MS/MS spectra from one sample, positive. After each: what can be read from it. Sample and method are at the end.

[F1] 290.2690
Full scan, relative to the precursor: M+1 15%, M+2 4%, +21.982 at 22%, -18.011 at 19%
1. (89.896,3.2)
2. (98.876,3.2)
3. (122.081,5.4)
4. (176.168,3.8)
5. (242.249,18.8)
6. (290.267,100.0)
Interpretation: Ranked ion formulas (unconfirmed): C16H36NO3+ (score 0.68, explains 55%). Under C16H36NO3+: main product ions: 242.249 C15H32NO+, 122.081 C4H12NO3+. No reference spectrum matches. It comes off at 1112 s. CE 25.

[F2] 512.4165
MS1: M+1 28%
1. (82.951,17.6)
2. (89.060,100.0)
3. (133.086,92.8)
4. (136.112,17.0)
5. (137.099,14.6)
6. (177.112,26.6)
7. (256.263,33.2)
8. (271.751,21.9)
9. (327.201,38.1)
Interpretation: [M+NH4]+ of C26H54O8; a weak lead is Dodecylheptaglycol, CCCCCCCCCCCCOCCOCCOCCOCCOCCOCCOCCO or something close to it. Class: Organooxygen compounds. A better scan would help confirm this. Estimated probability 0.68. It comes off at 1094 s. CE 25.
Peak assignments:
89.060 = C4H9O2+
133.086 = C6H13O3+
177.112 = C8H17O4+
Candidates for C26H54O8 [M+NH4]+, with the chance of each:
0.68 Dodecylheptaglycol, CCCCCCCCCCCCOCCOCCOCCOCCOCCOCCOCCO
0.32 something else

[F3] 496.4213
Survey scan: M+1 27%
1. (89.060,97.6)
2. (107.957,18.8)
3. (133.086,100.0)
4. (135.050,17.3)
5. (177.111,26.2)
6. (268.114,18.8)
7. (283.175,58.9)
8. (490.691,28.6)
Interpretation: C26H58NO7+; most likely C26H54O7 as [M+NH4]+. No structure assigned. Estimated probability 0.89. It comes off at 1107 s. CE 25.
Candidates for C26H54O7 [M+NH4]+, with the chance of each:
0.30 3,6,9,12,15,18-Hexaoxadotriacontan-1-ol, CCCCCCCCCCCCCCOCCOCCOCCOCCOCCOCCO
0.07 CCCCCCCCCCCCC(C)OCCOCCOCCOCCOCCOCCO (in silico)
0.63 something else

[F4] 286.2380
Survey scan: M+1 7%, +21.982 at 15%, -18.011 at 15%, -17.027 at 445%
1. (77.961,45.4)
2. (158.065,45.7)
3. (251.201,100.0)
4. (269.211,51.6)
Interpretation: The ion is C16H32NO3+. It comes off at 1109 s. CE 25.

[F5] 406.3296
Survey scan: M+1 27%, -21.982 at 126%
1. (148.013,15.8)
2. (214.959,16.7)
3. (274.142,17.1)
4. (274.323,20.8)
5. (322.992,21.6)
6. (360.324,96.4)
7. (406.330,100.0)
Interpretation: Ion formula probably C23H45NNaO3+. It comes off at 1110 s. CE 25.

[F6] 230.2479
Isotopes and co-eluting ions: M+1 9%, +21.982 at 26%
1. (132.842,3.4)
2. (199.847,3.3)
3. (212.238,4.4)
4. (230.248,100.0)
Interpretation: The ion is C14H32NO+. It comes off at 1095 s. CE 25.

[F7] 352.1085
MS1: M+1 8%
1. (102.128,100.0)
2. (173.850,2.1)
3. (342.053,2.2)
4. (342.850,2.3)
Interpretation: Fragments with one fitting formula: 102.128 C6H16N+. Ranked ion formulas (unconfirmed): C9H22NO13+ (score 0.50, explains 58%). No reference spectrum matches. It comes off at 1097 s. CE 25.

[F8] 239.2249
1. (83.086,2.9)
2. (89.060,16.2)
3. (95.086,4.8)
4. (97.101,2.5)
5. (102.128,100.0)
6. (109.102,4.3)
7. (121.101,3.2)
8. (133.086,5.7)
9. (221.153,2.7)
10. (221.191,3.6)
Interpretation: Fragments with one fitting formula: 102.128 C6H16N+. No formula scored well. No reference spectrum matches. The spectrum may be mixed. It comes off at 1095 s. CE 25.

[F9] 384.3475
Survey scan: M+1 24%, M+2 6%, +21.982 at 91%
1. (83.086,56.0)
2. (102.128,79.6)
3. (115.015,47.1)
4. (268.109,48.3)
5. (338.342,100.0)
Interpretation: The ion is C23H46NO3+. It comes off at 1097 s. CE 25.

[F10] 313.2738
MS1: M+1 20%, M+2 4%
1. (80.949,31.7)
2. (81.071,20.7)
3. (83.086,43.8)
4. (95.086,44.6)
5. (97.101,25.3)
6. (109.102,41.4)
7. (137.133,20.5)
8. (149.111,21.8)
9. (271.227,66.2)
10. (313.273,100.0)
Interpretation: Fragments with one fitting formula: 137.133 C10H17+, 109.102 C8H13+, 97.101 C7H13+, 95.086 C7H11+, 83.086 C6H11+, 81.071 C6H9+. No formula scored well. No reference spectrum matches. It comes off at 1109 s. CE 25.

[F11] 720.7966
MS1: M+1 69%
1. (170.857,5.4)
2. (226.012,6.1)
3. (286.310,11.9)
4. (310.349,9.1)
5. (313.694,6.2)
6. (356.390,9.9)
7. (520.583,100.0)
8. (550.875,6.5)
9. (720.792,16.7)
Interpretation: Ranked ion formulas (unconfirmed): C49H102NO+ (score 0.82, explains 55%). Under C49H102NO+: fragment formulas: 520.583 C36H74N+, 356.390 C23H50NO+, 310.349 C21H44N+. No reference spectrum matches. It comes off at 1100 s. CE 25.

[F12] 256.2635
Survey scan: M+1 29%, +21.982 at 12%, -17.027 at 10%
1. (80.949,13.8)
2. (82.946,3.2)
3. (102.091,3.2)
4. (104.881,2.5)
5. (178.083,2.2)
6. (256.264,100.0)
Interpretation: Ion formula probably C16H34NO+. This ion alone may not settle the call. It comes off at 1105 s. CE 25.

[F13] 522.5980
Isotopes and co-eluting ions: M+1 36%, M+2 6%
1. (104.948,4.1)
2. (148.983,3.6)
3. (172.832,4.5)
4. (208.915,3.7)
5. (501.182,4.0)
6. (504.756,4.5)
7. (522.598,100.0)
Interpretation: Ion formula probably C36H76N+. It comes off at 1107 s. CE 25.

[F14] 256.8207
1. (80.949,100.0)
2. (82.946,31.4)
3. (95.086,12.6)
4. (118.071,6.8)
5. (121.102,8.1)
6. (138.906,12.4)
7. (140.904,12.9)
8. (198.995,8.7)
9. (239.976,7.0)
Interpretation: Reads as inorganic or metal-containing ion. Estimated probability 0.80. It comes off at 1094 s. CE 25.

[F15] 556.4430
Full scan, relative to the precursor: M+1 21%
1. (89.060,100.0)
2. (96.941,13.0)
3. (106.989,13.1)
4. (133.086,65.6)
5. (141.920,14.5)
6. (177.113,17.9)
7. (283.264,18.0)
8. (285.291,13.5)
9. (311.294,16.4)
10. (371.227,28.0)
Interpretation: [M+NH4]+ of C28H58O9; a weak lead is Octaethylene glycol monododecyl ether, CCCCCCCCCCCCOCCOCCOCCOCCOCCOCCOCCOCCO or something close to it. A better scan would help confirm this. Estimated probability 0.51. It comes off at 1105 s. CE 25.
Peak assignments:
89.060 = C4H9O2+
133.086 = C6H13O3+
177.113 = C8H17O4+
283.264 = C18H35O2+
Candidates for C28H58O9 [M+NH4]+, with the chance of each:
0.33 Octaethylene glycol monododecyl ether, CCCCCCCCCCCCOCCOCCOCCOCCOCCOCCOCCOCCO
0.09 CCCCCCOCCOCCOCCOCCOCCOCCOCCOCCOCCCCCC
0.58 something else

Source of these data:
Organism: Homo sapiens
Mass spectrometer: Thermo Q Exactive Orbitrap
Sample: blank or medium control
Sample metadata: medium: DMEM with 10% fetal bovine serum; strain: RCC4; method: positive ion mode; material: renal cancer cells; genotype: control shRNA (shNC); extract: methanol-chloroform lipid extraction
Study: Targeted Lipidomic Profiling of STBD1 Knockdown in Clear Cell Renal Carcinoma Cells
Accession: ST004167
